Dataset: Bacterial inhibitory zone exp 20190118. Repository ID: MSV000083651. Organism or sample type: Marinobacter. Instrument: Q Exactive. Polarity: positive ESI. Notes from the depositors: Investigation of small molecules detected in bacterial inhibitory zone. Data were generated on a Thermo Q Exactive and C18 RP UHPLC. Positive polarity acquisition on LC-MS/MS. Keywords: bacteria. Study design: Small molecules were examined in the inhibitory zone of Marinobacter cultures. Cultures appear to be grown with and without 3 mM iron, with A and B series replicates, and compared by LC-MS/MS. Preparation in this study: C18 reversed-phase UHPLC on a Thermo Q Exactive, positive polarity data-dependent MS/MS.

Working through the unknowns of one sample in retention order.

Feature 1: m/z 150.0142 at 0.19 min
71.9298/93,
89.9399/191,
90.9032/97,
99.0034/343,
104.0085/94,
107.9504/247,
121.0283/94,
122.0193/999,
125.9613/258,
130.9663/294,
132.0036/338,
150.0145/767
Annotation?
Reads as inorganic or metal-containing ion. A better scan would help confirm this.

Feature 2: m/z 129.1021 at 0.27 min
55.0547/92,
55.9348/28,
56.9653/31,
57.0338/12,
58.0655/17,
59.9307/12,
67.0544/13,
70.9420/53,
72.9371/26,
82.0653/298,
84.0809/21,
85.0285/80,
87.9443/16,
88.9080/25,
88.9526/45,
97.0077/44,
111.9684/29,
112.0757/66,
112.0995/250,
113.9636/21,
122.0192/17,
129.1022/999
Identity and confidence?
C6H13N2O+; most likely C6H12N2O as [M+H]+. No structure assigned.
Assigned peaks: m/z 55.0547 C4H7+ (loss of C2H6N2O) | m/z 57.0338 C3H5O+ (loss of C3H8N2) | m/z 58.0655 C3H8N+ (loss of C3H5NO) | m/z 67.0544 C5H7+ (loss of CH6N2O) | m/z 82.0653 C5H8N+ (loss of CH5NO) | m/z 84.0809 C5H10N+ (loss of CH3NO) | m/z 112.0757 C6H10NO+ (loss of NH3) | m/z 129.1022 precursor

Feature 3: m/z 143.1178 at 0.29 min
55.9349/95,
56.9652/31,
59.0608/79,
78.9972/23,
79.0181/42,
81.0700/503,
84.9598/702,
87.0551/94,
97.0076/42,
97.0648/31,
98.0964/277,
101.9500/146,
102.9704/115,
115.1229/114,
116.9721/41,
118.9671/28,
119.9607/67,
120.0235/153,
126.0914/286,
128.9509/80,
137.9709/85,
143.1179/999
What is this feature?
Composition C7H15N2O+; not identified further.

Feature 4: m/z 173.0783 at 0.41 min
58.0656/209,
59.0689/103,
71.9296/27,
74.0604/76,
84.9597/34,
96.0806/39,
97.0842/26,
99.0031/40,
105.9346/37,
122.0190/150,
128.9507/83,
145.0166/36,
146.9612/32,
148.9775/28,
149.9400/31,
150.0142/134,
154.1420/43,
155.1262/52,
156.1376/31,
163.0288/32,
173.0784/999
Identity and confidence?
Best ion formula, uncertain: C6H14NaO4+. The call may need more than this one scan.

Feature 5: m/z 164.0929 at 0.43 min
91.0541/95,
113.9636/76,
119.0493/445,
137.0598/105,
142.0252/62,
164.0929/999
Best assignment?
Small ions: 91.0541 C7H7+. Formula: undetermined. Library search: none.

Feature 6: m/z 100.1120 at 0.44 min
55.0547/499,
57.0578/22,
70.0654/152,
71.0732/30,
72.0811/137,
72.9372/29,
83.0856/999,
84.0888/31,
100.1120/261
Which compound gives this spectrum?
C6H14N+; most likely C6H13N as [M+H]+. No structure assigned. Likely class: Organonitrogen compounds.
Possible structures for C6H13N [M+H]+ (probability): Cyclohexylamine, NC1CCCCC1, p=12% | 2,2,3,3-tetramethylaziridine, CC1(C)NC1(C)C, p=4% | none of these, p=84%
Assigned peaks: m/z 55.0547 C4H7+ (loss of C2H7N) | m/z 70.0654 C4H8N+ (loss of C2H6) | m/z 72.0811 C4H10N+ (loss of C2H4) | m/z 83.0856 C6H11+ (loss of NH3) | m/z 100.1120 precursor

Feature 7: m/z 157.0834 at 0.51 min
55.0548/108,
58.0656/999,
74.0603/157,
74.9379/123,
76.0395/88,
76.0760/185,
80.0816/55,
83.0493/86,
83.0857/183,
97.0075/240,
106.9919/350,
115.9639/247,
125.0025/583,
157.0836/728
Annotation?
Best ion formula, uncertain: C6H14NaO3+. The call may need more than this one scan. Some main peaks are unassigned, so the spectrum may be mixed.

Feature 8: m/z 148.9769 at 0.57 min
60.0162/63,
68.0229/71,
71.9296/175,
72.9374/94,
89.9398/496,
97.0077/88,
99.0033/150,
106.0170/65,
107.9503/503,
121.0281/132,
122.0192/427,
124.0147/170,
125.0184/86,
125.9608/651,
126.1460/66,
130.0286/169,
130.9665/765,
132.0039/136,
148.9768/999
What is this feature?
Reads as inorganic or metal-containing ion.

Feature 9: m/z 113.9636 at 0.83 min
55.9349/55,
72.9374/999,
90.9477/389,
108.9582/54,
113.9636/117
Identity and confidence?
Reads as inorganic or metal-containing ion.

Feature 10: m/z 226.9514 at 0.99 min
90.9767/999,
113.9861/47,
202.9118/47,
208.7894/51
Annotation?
Reads as inorganic or metal-containing ion.

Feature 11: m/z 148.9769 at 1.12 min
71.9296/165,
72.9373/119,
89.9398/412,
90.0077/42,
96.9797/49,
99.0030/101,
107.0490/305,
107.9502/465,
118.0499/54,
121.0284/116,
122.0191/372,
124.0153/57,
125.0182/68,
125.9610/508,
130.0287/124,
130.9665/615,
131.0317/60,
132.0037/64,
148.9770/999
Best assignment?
Reads as inorganic or metal-containing ion.

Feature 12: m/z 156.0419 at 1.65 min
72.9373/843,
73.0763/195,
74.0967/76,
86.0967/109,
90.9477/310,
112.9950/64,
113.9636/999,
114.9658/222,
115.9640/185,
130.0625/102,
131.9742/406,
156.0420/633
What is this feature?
Formula: undetermined. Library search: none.

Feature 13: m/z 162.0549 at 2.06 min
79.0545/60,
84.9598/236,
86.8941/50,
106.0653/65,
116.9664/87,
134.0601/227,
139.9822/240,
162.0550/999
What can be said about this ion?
Best ion formula, uncertain: C9H8NO2+.

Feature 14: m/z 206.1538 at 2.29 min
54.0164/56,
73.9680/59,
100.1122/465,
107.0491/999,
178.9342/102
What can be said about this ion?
C13H20NO+; most likely C13H19NO as [M+H]+. No structure assigned.
Possible structures for C13H19NO [M+H]+ (probability): 2-(azepan-1-ylmethyl)phenol, Oc1ccccc1CN1CCCCCC1, p=40% | 2-[(cyclohexylamino)methyl]phenol, Oc1ccccc1CNC1CCCCC1, p=8% | 2-[(4-methylpiperidin-1-yl)methyl]phenol, CC1CCN(Cc2ccccc2O)CC1, p=5% | 4-[(4-methylpiperidin-1-yl)methyl]phenol, CC1CCN(Cc2ccc(O)cc2)CC1 (in silico), p=4% | none of these, p=43%
Assigned peaks: m/z 100.1122 C6H14N+ | m/z 107.0491 C7H7O+ (loss of C6H13N)

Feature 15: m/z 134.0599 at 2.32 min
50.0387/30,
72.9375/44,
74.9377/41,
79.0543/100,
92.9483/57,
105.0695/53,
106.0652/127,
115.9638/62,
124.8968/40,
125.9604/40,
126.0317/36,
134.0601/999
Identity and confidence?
C8H8NO+; most likely C8H7NO as [M+H]+. No structure assigned.

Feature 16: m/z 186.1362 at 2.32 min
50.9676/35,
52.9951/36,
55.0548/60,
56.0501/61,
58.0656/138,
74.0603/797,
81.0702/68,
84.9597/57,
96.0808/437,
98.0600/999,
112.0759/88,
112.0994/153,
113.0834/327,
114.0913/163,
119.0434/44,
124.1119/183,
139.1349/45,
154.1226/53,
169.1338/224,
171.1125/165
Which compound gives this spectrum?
Small ions: 171.1125 C8H15N2O2+, 169.1338 C9H17N2O+, 154.1226 C9H16NO+, 124.1119 C8H14N+, 114.0913 C6H12NO+, 112.0759 C6H10NO+. Formula: undetermined. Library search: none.

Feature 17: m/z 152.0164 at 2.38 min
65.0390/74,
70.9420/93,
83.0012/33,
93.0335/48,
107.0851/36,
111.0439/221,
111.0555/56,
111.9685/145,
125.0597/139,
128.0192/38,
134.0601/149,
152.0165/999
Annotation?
Best ion formula, uncertain: C7H6NOS+.

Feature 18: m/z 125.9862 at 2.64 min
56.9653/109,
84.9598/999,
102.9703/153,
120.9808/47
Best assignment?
Likely calcium adduct ion: CaC3H4NO2+.

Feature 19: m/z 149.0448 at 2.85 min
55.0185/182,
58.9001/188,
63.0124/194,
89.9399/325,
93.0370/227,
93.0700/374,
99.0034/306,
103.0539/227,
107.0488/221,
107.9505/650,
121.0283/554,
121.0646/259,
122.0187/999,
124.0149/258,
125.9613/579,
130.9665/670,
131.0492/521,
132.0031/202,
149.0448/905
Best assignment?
Formula: undetermined. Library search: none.

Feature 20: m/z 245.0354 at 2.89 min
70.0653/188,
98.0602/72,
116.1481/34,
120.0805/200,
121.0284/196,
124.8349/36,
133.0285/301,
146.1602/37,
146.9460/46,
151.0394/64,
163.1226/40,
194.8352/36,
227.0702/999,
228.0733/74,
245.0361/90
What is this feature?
Small ions: 98.0602 C5H8NO+, 70.0653 C4H8N+. Formula: undetermined. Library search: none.

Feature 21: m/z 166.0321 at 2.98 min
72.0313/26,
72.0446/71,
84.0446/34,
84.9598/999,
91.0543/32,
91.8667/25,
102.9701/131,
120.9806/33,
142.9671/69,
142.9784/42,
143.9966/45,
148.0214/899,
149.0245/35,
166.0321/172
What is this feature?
Best ion formula, uncertain: C8H8NOS+. Some main peaks are unassigned, so the spectrum may be mixed.

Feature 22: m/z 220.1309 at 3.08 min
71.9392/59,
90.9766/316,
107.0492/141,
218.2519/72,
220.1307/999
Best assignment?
Composition C11H19NNaO2+; not identified further. Another ion of the same compound would help confirm this.
